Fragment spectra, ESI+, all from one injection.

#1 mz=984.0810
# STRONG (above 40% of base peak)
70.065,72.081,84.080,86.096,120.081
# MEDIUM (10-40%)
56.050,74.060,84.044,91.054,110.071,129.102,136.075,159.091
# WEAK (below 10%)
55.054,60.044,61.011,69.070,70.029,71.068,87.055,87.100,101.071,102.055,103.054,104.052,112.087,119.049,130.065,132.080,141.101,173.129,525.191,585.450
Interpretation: Low-mass fragments fit 159.091 C10H11N2+, 132.080 C9H10N+, 130.065 C9H8N+, 120.081 C8H10N+, 110.071 C5H8N3+, 102.055 C4H8NO2+, 91.054 C7H7+, 87.055 C3H7N2O+, 86.096 C5H12N+, 84.080 C5H10N+, 84.044 C4H6NO+, 74.060 C3H8NO+, 72.081 C4H10N+, 70.065 C4H8N+, 60.044 C2H6NO+, 56.050 C3H6N+, 55.054 C4H7+. Possible markers: 120.081 (phenylalanine immonium), 110.071 (histidine immonium), 86.096 (leucine or isoleucine immonium). Eluted at 332 s.

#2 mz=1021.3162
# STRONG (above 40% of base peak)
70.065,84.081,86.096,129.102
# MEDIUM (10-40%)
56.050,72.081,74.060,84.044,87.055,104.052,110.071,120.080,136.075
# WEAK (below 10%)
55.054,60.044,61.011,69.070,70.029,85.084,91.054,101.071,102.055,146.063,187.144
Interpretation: Low-mass fragments fit 136.075 C8H10NO+, 120.080 C8H10N+, 102.055 C4H8NO2+, 101.071 C4H9N2O+, 87.055 C3H7N2O+, 86.096 C5H12N+, 84.081 C5H10N+, 84.044 C4H6NO+, 74.060 C3H8NO+, 72.081 C4H10N+, 70.065 C4H8N+, 69.070 C5H9+, 56.050 C3H6N+. Possible markers: 120.080 (phenylalanine immonium), 86.096 (leucine or isoleucine immonium), 84.081 (lysine or pipecolate immonium). Eluted at 336 s.

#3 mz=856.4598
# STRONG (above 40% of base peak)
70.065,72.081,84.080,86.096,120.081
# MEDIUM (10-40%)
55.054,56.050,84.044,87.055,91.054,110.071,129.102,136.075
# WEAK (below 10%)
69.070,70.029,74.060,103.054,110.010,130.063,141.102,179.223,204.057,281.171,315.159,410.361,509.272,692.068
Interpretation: Low-mass fragments fit 120.081 C8H10N+, 103.054 C8H7+, 91.054 C7H7+, 87.055 C3H7N2O+, 86.096 C5H12N+, 84.080 C5H10N+, 84.044 C4H6NO+, 74.060 C3H8NO+, 72.081 C4H10N+, 70.065 C4H8N+, 70.029 C3H4NO+, 69.070 C5H9+, 56.050 C3H6N+, 55.054 C4H7+. Possible markers: 120.081 (phenylalanine immonium), 86.096 (leucine or isoleucine immonium), 84.080 (lysine or pipecolate immonium). Eluted at 334 s.

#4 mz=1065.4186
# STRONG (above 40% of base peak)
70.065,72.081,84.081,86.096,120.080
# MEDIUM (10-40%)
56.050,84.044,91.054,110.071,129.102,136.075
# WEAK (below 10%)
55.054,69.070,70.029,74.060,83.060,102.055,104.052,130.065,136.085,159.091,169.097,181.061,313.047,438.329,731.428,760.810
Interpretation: Low-mass fragments fit 159.091 C10H11N2+, 130.065 C9H8N+, 120.080 C8H10N+, 102.055 C4H8NO2+, 91.054 C7H7+, 86.096 C5H12N+, 84.081 C5H10N+, 84.044 C4H6NO+, 83.060 C4H7N2+, 74.060 C3H8NO+, 72.081 C4H10N+, 70.065 C4H8N+, 69.070 C5H9+, 56.050 C3H6N+, 55.054 C4H7+. Possible markers: 120.080 (phenylalanine immonium), 86.096 (leucine or isoleucine immonium), 84.081 (lysine or pipecolate immonium). Eluted at 334 s.

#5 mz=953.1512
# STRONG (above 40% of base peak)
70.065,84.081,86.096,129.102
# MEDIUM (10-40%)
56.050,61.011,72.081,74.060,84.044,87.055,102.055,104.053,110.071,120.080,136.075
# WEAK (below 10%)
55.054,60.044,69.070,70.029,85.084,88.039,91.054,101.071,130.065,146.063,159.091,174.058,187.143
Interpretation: Low-mass fragments fit 159.091 C10H11N2+, 120.080 C8H10N+, 102.055 C4H8NO2+, 101.071 C4H9N2O+, 91.054 C7H7+, 87.055 C3H7N2O+, 86.096 C5H12N+, 84.081 C5H10N+, 84.044 C4H6NO+, 74.060 C3H8NO+, 72.081 C4H10N+, 70.065 C4H8N+, 70.029 C3H4NO+, 69.070 C5H9+, 60.044 C2H6NO+, 56.050 C3H6N+, 55.054 C4H7+. Possible markers: 120.080 (phenylalanine immonium), 86.096 (leucine or isoleucine immonium), 84.081 (lysine or pipecolate immonium). Eluted at 335 s.

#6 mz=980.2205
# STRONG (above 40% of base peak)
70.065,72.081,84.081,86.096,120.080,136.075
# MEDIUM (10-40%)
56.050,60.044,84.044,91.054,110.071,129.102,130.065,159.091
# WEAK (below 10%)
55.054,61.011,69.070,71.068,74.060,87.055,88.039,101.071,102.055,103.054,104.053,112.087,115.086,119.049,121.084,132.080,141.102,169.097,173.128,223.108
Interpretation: Low-mass fragments fit 159.091 C10H11N2+, 132.080 C9H10N+, 130.065 C9H8N+, 120.080 C8H10N+, 102.055 C4H8NO2+, 101.071 C4H9N2O+, 91.054 C7H7+, 87.055 C3H7N2O+, 86.096 C5H12N+, 84.081 C5H10N+, 84.044 C4H6NO+, 74.060 C3H8NO+, 72.081 C4H10N+, 70.065 C4H8N+, 69.070 C5H9+, 60.044 C2H6NO+, 56.050 C3H6N+, 55.054 C4H7+. Possible markers: 159.091 (tryptophan immonium), 120.080 (phenylalanine immonium), 91.054 (benzyl or tropylium). Eluted at 339 s.

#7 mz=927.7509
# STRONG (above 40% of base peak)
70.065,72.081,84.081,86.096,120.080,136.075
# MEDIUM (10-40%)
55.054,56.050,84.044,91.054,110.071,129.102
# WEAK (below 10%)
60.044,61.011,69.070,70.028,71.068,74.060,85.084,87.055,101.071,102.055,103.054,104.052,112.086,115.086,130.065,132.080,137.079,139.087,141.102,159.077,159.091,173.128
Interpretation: Low-mass fragments fit 159.091 C10H11N2+, 130.065 C9H8N+, 120.080 C8H10N+, 110.071 C5H8N3+, 103.054 C8H7+, 101.071 C4H9N2O+, 91.054 C7H7+, 87.055 C3H7N2O+, 86.096 C5H12N+, 84.081 C5H10N+, 84.044 C4H6NO+, 74.060 C3H8NO+, 72.081 C4H10N+, 70.065 C4H8N+, 70.028 C3H4NO+, 69.070 C5H9+, 60.044 C2H6NO+, 56.050 C3H6N+, 55.054 C4H7+. Possible markers: 120.080 (phenylalanine immonium), 110.071 (histidine immonium), 91.054 (benzyl or tropylium). Eluted at 335 s.

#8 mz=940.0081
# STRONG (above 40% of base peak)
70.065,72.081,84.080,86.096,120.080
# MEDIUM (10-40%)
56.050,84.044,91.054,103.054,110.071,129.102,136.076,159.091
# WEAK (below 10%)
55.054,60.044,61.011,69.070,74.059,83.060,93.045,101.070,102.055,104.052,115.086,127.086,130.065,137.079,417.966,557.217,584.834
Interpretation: Low-mass fragments fit 159.091 C10H11N2+, 136.076 C8H10NO+, 130.065 C9H8N+, 120.080 C8H10N+, 103.054 C8H7+, 102.055 C4H8NO2+, 91.054 C7H7+, 86.096 C5H12N+, 84.080 C5H10N+, 84.044 C4H6NO+, 83.060 C4H7N2+, 74.059 C3H8NO+, 72.081 C4H10N+, 70.065 C4H8N+, 60.044 C2H6NO+, 56.050 C3H6N+, 55.054 C4H7+. Possible markers: 136.076 (tyrosine immonium), 120.080 (phenylalanine immonium), 86.096 (leucine or isoleucine immonium). Eluted at 333 s.

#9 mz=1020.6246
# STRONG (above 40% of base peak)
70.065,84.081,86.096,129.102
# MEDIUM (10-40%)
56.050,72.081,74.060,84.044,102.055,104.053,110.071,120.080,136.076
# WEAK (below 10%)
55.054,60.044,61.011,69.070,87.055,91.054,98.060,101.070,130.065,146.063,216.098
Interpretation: Low-mass fragments fit 136.076 C8H10NO+, 130.065 C9H8N+, 120.080 C8H10N+, 102.055 C4H8NO2+, 101.070 C4H9N2O+, 91.054 C7H7+, 87.055 C3H7N2O+, 86.096 C5H12N+, 84.081 C5H10N+, 84.044 C4H6NO+, 74.060 C3H8NO+, 72.081 C4H10N+, 70.065 C4H8N+, 69.070 C5H9+, 60.044 C2H6NO+, 56.050 C3H6N+, 55.054 C4H7+. Possible markers: 136.076 (tyrosine immonium), 120.080 (phenylalanine immonium), 86.096 (leucine or isoleucine immonium). Eluted at 337 s.

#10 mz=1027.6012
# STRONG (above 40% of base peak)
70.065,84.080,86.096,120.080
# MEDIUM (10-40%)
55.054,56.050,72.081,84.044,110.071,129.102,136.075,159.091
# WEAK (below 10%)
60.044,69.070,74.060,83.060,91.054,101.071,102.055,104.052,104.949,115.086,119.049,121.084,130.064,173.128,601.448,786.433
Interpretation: Low-mass fragments fit 159.091 C10H11N2+, 130.064 C9H8N+, 120.080 C8H10N+, 110.071 C5H8N3+, 102.055 C4H8NO2+, 101.071 C4H9N2O+, 91.054 C7H7+, 86.096 C5H12N+, 84.080 C5H10N+, 84.044 C4H6NO+, 74.060 C3H8NO+, 72.081 C4H10N+, 70.065 C4H8N+, 60.044 C2H6NO+, 56.050 C3H6N+, 55.054 C4H7+. Possible markers: 120.080 (phenylalanine immonium), 110.071 (histidine immonium), 86.096 (leucine or isoleucine immonium). Eluted at 332 s.

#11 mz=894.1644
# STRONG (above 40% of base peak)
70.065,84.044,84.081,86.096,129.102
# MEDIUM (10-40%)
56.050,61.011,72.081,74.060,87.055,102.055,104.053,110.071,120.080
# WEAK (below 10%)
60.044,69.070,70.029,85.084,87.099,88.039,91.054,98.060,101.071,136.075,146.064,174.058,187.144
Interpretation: Low-mass fragments fit 136.075 C8H10NO+, 120.080 C8H10N+, 102.055 C4H8NO2+, 101.071 C4H9N2O+, 87.055 C3H7N2O+, 86.096 C5H12N+, 84.081 C5H10N+, 84.044 C4H6NO+, 74.060 C3H8NO+, 72.081 C4H10N+, 70.065 C4H8N+, 70.029 C3H4NO+, 69.070 C5H9+, 60.044 C2H6NO+, 56.050 C3H6N+. Possible markers: 120.080 (phenylalanine immonium), 86.096 (leucine or isoleucine immonium), 84.081 (lysine or pipecolate immonium). Eluted at 339 s.

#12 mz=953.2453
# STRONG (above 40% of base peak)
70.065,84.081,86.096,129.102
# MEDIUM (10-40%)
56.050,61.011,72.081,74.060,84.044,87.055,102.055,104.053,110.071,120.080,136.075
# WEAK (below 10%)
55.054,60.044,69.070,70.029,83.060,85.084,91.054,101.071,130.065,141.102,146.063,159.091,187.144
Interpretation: Low-mass fragments fit 159.091 C10H11N2+, 130.065 C9H8N+, 120.080 C8H10N+, 102.055 C4H8NO2+, 101.071 C4H9N2O+, 91.054 C7H7+, 87.055 C3H7N2O+, 86.096 C5H12N+, 84.081 C5H10N+, 84.044 C4H6NO+, 74.060 C3H8NO+, 72.081 C4H10N+, 70.065 C4H8N+, 70.029 C3H4NO+, 69.070 C5H9+, 60.044 C2H6NO+, 56.050 C3H6N+. Possible markers: 120.080 (phenylalanine immonium), 86.096 (leucine or isoleucine immonium), 84.081 (lysine or pipecolate immonium). Eluted at 335 s.

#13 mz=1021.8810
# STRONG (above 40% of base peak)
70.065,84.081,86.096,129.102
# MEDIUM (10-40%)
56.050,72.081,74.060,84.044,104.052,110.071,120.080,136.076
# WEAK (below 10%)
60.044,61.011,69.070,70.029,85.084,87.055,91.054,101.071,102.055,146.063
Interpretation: Low-mass fragments fit 136.076 C8H10NO+, 120.080 C8H10N+, 102.055 C4H8NO2+, 101.071 C4H9N2O+, 91.054 C7H7+, 87.055 C3H7N2O+, 86.096 C5H12N+, 84.081 C5H10N+, 84.044 C4H6NO+, 74.060 C3H8NO+, 72.081 C4H10N+, 70.065 C4H8N+, 60.044 C2H6NO+, 56.050 C3H6N+. Possible markers: 120.080 (phenylalanine immonium), 86.096 (leucine or isoleucine immonium), 84.081 (lysine or pipecolate immonium). Eluted at 337 s.

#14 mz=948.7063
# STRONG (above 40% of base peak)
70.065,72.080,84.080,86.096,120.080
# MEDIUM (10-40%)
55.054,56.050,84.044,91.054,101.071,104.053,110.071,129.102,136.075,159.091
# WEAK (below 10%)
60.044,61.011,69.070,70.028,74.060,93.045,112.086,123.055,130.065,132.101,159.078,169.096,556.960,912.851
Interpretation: Low-mass fragments fit 159.091 C10H11N2+, 136.075 C8H10NO+, 130.065 C9H8N+, 120.080 C8H10N+, 112.086 C5H10N3+, 110.071 C5H8N3+, 101.071 C4H9N2O+, 93.045 C5H5N2+, 91.054 C7H7+, 86.096 C5H12N+, 84.080 C5H10N+, 84.044 C4H6NO+, 74.060 C3H8NO+, 72.080 C4H10N+, 70.065 C4H8N+, 70.028 C3H4NO+, 69.070 C5H9+, 60.044 C2H6NO+, 56.050 C3H6N+, 55.054 C4H7+. Possible markers: 136.075 (tyrosine immonium), 120.080 (phenylalanine immonium), 110.071 (histidine immonium). Eluted at 338 s.

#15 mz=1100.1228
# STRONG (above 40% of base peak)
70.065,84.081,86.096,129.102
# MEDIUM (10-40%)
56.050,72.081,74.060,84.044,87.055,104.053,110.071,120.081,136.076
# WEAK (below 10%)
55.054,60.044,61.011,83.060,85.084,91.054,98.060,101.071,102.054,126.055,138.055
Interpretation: Low-mass fragments fit 136.076 C8H10NO+, 129.102 C6H13N2O+, 120.081 C8H10N+, 102.054 C4H8NO2+, 101.071 C4H9N2O+, 91.054 C7H7+, 87.055 C3H7N2O+, 86.096 C5H12N+, 84.081 C5H10N+, 84.044 C4H6NO+, 74.060 C3H8NO+, 72.081 C4H10N+, 70.065 C4H8N+, 60.044 C2H6NO+, 56.050 C3H6N+, 55.054 C4H7+. Possible markers: 136.076 (tyrosine immonium), 120.081 (phenylalanine immonium), 86.096 (leucine or isoleucine immonium). Eluted at 331 s.

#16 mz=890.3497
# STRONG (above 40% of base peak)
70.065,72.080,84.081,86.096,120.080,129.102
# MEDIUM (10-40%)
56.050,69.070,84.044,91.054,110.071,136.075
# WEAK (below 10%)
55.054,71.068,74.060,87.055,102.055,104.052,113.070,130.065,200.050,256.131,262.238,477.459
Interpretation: Low-mass fragments fit 130.065 C9H8N+, 120.080 C8H10N+, 113.070 C5H9N2O+, 110.071 C5H8N3+, 102.055 C4H8NO2+, 91.054 C7H7+, 87.055 C3H7N2O+, 86.096 C5H12N+, 84.081 C5H10N+, 84.044 C4H6NO+, 74.060 C3H8NO+, 72.080 C4H10N+, 70.065 C4H8N+, 69.070 C5H9+, 56.050 C3H6N+, 55.054 C4H7+. Possible markers: 120.080 (phenylalanine immonium), 110.071 (histidine immonium), 86.096 (leucine or isoleucine immonium). Eluted at 338 s.

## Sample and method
Organism: Mus musculus
Acquired on: Q Exactive
This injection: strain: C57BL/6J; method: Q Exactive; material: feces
Study: Hyperglycemic Gut Antibiotic Resilience
